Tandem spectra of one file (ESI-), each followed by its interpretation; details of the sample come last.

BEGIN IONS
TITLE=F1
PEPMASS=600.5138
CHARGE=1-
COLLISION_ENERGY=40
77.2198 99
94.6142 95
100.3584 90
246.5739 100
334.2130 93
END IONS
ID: Ion formula C36H71ClNO3-; adduct and structure open. Another ion of the same compound would help confirm this. Some main peaks are unassigned, so the spectrum may be mixed. Observed at 927 s.

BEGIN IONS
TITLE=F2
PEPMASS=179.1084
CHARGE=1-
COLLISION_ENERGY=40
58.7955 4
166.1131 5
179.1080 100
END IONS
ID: Tentative composition C11H15O2-. A better scan would help confirm this. Observed at 928 s.

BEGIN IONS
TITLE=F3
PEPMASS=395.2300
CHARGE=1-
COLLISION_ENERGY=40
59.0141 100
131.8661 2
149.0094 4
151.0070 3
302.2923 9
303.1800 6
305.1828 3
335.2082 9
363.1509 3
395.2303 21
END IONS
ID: Tentative composition C18H35O9-. Another ion of the same compound would help confirm this. Confidence 0.78. Observed at 928 s.
Annotated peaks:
  m/z 59.0141 C2H3O2-
  m/z 149.0094 C4H5O6-
  m/z 335.2082 C16H31O7- (C2H4O2 lost)
  m/z 395.2303 precursor

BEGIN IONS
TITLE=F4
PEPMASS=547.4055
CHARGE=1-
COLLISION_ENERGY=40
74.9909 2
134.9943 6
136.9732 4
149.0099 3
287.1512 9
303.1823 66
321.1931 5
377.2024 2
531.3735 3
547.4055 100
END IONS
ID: Candidate ion formulas, none certain: C30H59O6S- 0.87. The first would be C30H60O6S as [M-H]-. If C30H59O6S-: fragment formulas: 531.3735 C29H55O6S-, 303.1823 C15H27O6-, 287.1512 C14H23O6-, 149.0099 C4H5O6-, 134.9943 C3H3O6-. Observed at 928 s.

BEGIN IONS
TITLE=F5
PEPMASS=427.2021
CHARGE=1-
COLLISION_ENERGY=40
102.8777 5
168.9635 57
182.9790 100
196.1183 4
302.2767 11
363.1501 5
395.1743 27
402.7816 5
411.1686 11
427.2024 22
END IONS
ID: Candidate ion formulas, none certain: C18H35O9S- 0.17. Observed at 928 s.

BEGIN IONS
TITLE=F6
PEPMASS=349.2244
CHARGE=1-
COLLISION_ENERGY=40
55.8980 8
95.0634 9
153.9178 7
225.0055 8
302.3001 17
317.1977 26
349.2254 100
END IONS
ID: Tentative composition C17H33O7-. A better scan would help confirm this. Observed at 928 s.

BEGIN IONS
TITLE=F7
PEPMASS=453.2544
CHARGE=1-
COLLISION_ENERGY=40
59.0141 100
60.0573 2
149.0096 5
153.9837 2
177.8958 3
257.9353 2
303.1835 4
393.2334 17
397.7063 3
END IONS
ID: Precursor loses C2H4O2 to 393.2334. Observed at 930 s.

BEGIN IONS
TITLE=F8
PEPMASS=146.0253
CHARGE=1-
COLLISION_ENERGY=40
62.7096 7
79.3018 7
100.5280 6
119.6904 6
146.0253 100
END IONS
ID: Tentative composition C8H4NO2-. A better scan would help confirm this. Observed at 931 s.

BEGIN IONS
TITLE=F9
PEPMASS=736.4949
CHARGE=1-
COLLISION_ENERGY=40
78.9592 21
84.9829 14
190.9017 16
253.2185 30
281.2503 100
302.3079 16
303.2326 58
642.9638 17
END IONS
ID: C41H71NO8P-; most likely C41H72NO8P as [M-H]-. No structure assigned. Confidence 0.72. Observed at 931 s.
Annotated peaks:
  m/z 78.9592 O3P-
  m/z 253.2185 C16H29O2-
  m/z 281.2503 C18H33O2-
  m/z 302.3079 C18H40NO2-

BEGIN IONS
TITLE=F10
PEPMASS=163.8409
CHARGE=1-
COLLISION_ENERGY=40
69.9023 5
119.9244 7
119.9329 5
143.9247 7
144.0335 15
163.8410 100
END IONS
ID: Likely inorganic or metal-containing ion. Confidence 0.65. Observed at 932 s.

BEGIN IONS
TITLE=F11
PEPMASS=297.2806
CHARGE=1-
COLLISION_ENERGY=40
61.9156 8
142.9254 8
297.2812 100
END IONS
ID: Tentative composition C19H37O2-. A better scan would help confirm this. Observed at 932 s.

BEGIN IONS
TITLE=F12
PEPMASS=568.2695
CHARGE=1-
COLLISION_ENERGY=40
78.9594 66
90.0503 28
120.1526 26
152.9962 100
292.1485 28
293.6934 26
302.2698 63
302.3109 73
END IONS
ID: Tentative composition C28H43NO9P-. A better scan would help confirm this. Observed at 932 s.

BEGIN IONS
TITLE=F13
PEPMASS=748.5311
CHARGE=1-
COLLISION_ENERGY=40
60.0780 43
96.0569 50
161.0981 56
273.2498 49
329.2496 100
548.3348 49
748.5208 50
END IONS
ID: C43H75NO7P-; most likely C43H76NO7P as [M-H]-. No structure assigned. Observed at 933 s.

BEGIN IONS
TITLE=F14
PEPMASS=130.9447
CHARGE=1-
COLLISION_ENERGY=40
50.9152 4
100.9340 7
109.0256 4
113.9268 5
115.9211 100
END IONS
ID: Likely inorganic or metal-containing ion. Confidence 0.80. Observed at 933 s.

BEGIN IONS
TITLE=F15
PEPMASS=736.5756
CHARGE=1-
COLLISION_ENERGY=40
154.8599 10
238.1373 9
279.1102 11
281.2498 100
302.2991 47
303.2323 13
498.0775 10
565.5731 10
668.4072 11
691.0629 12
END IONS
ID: Tentative composition C43H78NO8-. A better scan would help confirm this. Confidence 0.70. Observed at 933 s.
Annotated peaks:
  m/z 279.1102 C11H19O8-
  m/z 281.2498 C18H33O2-
  m/z 302.2991 C22H38-•
  m/z 565.5731 C41H73-

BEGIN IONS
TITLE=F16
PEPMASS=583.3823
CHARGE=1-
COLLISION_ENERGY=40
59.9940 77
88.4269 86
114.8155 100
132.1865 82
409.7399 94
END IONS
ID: Ion formula C28H57NO9P-; adduct and structure open. What was isolated is the M+1 isotope of that ion. Observed at 933 s.

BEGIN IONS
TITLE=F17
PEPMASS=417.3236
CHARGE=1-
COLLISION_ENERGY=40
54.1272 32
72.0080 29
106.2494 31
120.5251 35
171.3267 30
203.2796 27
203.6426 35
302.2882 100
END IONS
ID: Tentative composition C23H45O6-. A better scan would help confirm this. Some main peaks are unassigned, so the spectrum may be mixed. Observed at 934 s.

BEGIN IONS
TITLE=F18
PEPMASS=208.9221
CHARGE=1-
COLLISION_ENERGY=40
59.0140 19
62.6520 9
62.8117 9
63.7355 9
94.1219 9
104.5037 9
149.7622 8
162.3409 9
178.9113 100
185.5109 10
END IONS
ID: Likely inorganic or metal-containing ion. A better scan would help confirm this. Confidence 0.78. Observed at 934 s.

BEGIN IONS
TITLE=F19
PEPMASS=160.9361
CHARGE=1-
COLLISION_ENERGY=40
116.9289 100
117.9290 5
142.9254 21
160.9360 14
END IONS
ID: Likely inorganic or metal-containing ion. Confidence 0.80. Observed at 935 s.

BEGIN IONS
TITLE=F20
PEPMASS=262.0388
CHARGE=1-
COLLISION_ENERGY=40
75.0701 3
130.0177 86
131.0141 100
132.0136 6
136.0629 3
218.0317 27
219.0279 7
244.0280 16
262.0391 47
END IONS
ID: Likely metal adduct ion. Confidence 0.60. Observed at 935 s.

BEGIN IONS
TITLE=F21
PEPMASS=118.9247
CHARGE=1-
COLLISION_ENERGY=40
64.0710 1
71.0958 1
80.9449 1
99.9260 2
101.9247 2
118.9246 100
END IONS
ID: Likely inorganic or metal-containing ion. Confidence 0.65. Observed at 937 s.

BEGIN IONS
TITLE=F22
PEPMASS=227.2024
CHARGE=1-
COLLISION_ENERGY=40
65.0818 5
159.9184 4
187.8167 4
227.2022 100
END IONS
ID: Ion formula C14H27O2-; adduct and structure open. Observed at 937 s.

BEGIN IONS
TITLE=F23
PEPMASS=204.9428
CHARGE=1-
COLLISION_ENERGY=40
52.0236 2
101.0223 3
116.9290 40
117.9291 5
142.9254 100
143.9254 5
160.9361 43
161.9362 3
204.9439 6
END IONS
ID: Likely inorganic or metal-containing ion. Confidence 0.80. Observed at 937 s.

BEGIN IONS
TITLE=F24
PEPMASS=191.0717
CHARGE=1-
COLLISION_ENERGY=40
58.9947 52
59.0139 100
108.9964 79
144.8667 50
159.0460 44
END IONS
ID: C11H11O3-; most likely C11H12O3 as [M-H]-. No structure assigned. Some main peaks are unassigned, so the spectrum may be mixed. The spectrum may be mixed. Observed at 938 s.

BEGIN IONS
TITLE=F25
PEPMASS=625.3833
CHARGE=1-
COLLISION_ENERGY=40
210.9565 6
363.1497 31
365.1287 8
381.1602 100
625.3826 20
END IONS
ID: Candidate ion formulas, none certain: C31H61O8S2- 0.86. The first would be C31H62O8S2 as [M-H]-. If C31H61O8S2-: main product ions: 381.1602 C16H29O8S-, 365.1287 C15H25O8S-, 363.1497 C16H27O7S-, 210.9565 C4H3O8S-. Observed at 940 s.

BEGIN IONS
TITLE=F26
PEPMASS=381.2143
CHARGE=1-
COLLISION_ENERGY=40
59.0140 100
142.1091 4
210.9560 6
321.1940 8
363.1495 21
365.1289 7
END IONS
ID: Candidate ion formulas, none certain: C17H33O9- 0.68. If C17H33O9-: main product ions: 321.1940 C15H29O7-, 59.0140 C2H3O2-. Observed at 940 s.

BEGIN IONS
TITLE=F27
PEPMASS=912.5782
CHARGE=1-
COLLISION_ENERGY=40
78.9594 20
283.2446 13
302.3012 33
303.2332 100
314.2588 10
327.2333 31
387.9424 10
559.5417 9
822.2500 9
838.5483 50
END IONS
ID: Likely the lipid PC 42:10 (C50H80NO8P, [M+CH3COO]-). Confidence 0.78. Observed at 940 s.
Annotated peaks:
  m/z 78.9594 O3P-
  m/z 283.2446 C21H31-
  m/z 303.2332 C20H31O2-
  m/z 327.2333 C22H31O2-

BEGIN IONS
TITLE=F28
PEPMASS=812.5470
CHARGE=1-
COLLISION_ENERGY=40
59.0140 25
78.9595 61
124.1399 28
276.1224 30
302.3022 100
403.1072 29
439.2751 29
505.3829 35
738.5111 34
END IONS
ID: Tentative composition C44H79NO10P-. Confidence 0.55. Observed at 940 s.
Annotated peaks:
  m/z 59.0140 C2H3O2-
  m/z 78.9595 O3P-
  m/z 276.1224 C8H23NO7P-
  m/z 439.2751 C27H37NO4-•
  m/z 505.3829 C31H54O3P-
  m/z 738.5111 C41H73NO8P- (C3H6O2 lost)

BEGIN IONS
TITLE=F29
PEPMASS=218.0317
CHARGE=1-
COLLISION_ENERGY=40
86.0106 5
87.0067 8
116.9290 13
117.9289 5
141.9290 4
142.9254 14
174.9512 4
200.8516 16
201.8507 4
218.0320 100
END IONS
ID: Likely inorganic or metal-containing ion. Confidence 0.80. Observed at 941 s.

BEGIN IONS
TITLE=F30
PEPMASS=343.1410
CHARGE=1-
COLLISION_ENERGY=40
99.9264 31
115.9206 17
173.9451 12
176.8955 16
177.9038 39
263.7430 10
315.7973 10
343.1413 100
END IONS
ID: Likely metal adduct ion. A better scan would help confirm this. Confidence 0.75. Observed at 941 s.

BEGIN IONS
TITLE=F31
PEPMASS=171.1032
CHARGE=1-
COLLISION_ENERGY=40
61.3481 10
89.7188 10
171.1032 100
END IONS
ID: Tentative composition C9H15O3-. A better scan would help confirm this. The spectrum may be mixed. Observed at 941 s.

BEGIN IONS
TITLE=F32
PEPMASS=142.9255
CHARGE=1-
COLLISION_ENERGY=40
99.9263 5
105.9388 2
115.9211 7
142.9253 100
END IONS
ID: Tentative composition C3BrN2-. A better scan would help confirm this. Observed at 942 s.

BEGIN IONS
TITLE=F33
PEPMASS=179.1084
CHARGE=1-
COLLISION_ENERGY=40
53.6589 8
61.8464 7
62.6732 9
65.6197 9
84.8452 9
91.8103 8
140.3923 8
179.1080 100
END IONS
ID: Ion formula C11H15O2-; adduct and structure open. A better scan would help confirm this. Observed at 943 s.

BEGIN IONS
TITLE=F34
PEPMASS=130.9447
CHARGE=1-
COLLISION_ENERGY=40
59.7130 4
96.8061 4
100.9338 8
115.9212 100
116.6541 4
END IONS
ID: Likely inorganic or metal-containing ion. Confidence 0.80. Observed at 944 s.

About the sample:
Sample origin: Mus musculus
Acquired on: Thermo Q Exactive HF hybrid Orbitrap
Study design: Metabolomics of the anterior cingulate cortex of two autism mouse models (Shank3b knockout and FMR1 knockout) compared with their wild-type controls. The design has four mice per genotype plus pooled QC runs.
Material: anterior cingulate cortex
Genotype: Shank3b knockout
Sample metadata: sample source: Anterior Cingulate Cortex; treatment: KO; chromatography: Reversed phase; Thermo Hypersil GOLD aQ (100 x 2.1mm,1.9um)
Project: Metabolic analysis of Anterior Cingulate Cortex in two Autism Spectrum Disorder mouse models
